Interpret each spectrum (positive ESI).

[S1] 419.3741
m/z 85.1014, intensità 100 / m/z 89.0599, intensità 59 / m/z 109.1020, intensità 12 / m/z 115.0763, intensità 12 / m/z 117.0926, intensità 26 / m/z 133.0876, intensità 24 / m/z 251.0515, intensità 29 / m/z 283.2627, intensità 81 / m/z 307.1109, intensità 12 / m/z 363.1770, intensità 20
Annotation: Best ion formula, uncertain: C24H51O5+. Eluted at 358 s.

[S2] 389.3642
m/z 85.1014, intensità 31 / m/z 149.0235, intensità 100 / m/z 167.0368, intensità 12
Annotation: Likely formula C23H48O4 ([M+H]+, ion C23H49O4+). Eluted at 368 s.

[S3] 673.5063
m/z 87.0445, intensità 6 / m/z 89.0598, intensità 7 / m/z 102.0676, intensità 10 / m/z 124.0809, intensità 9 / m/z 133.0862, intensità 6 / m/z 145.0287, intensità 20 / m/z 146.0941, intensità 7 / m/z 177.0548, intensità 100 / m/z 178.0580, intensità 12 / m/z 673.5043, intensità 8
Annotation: Small ions: 133.0862 C6H13O3+, 89.0598 C4H9O2+, 87.0445 C4H7O2+. Eluted at 406 s.

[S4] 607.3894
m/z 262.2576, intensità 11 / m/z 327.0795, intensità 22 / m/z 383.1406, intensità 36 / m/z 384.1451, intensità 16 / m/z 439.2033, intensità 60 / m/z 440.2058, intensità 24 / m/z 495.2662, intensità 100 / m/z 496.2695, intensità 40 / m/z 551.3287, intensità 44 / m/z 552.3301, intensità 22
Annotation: Likely formula C38H55O4P ([M+H]+, ion C38H56O4P+). Class: Organic phosphoric acids and derivatives. Estimated probability 0.84. Eluted at 413 s.
Assigned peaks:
  327.0795 C18H16O4P+
  383.1406 C22H24O4P+
  439.2033 C26H32O4P+
  495.2662 C30H40O4P+
  551.3287 C34H48O4P+ loss of C4H8
Possible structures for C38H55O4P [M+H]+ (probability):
  20% CC(C)(C)c1ccc(OP(=O)(Oc2ccc(C(C)(C)C)cc2C(C)(C)C)Oc2ccc(C(C)(C)C)cc2C(C)(C)C)cc1 (in silico)
  80% something else

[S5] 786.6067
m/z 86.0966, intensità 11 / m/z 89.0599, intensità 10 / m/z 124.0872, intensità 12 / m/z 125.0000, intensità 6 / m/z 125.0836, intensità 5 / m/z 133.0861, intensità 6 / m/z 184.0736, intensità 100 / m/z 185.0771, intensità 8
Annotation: Small ions: 133.0861 C6H13O3+, 124.0872 C6H10N3+, 89.0599 C4H9O2+, 86.0966 C5H12N+. Eluted at 354 s.

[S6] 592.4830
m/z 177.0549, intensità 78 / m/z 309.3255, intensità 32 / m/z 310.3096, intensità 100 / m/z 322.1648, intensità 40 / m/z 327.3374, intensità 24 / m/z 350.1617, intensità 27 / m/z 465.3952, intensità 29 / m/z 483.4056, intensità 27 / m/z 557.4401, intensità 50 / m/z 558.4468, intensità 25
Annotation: Unknown. Eluted at 347 s.

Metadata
Species: Zea mays with Bacillus subtilis
MS platform: Q-Exactive
Study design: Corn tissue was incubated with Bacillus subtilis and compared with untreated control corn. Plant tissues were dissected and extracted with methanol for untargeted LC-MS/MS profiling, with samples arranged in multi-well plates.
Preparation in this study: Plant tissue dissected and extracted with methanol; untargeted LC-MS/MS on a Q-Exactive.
Sample: material: corn plant tissue; treatment: Bacillus subtilis inoculation; extract: methanol
Study: Corn-Bacillus Interaction V
MassIVE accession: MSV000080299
